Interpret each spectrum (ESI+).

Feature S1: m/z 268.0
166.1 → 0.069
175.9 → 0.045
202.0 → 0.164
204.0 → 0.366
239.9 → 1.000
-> Likely inorganic or metal-containing ion. A better scan would help confirm this. Confidence 0.78. Eluted at 2.2 min. Energy setting: 35.

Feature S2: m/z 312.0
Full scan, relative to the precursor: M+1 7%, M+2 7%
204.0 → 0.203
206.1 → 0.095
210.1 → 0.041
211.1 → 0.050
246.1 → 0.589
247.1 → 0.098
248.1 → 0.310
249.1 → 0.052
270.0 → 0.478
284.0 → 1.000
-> Likely inorganic or metal-containing ion. A better scan would help confirm this. Confidence 0.78. Eluted at 2.2 min. Energy setting: 35.

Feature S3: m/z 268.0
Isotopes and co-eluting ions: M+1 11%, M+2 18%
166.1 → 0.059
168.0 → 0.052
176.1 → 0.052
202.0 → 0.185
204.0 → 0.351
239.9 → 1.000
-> Likely inorganic or metal-containing ion. A better scan would help confirm this. Confidence 0.78. Eluted at 2.2 min. Energy setting: 35.

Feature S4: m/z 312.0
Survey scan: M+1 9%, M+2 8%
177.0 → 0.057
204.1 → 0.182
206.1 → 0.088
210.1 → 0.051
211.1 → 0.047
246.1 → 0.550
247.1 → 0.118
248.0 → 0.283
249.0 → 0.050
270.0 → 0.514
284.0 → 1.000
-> Likely inorganic or metal-containing ion. A better scan would help confirm this. Confidence 0.78. Eluted at 2.3 min. Energy setting: 35.

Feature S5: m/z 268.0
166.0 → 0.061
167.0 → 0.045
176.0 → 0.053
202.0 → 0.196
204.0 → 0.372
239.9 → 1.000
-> Likely inorganic or metal-containing ion. A better scan would help confirm this. Confidence 0.78. Eluted at 2.3 min. Energy setting: 35.

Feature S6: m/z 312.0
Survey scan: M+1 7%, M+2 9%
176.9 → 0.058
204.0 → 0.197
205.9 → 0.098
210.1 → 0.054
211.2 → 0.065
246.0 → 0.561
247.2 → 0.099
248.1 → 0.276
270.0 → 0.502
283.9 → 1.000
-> Likely inorganic or metal-containing ion. A better scan would help confirm this. Confidence 0.78. Eluted at 2.3 min. Energy setting: 35.

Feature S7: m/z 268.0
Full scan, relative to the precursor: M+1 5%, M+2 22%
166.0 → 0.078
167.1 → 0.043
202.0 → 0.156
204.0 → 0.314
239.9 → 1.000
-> Likely inorganic or metal-containing ion. A better scan would help confirm this. Confidence 0.78. Eluted at 2.3 min. Energy setting: 35.

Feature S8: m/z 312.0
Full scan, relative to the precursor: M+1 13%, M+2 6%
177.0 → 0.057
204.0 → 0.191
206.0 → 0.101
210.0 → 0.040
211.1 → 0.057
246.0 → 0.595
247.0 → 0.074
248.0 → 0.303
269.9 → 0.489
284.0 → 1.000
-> Likely inorganic or metal-containing ion. A better scan would help confirm this. Confidence 0.78. Eluted at 2.3 min. Energy setting: 35.

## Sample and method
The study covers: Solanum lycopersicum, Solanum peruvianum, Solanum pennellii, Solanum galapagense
Mass spectrometer: LTQ-FT (Thermo Fisher Scientific)
Sample: cultivar: Furikoma; tissue: fruit; organism: Solanum lycopersicum
Dataset: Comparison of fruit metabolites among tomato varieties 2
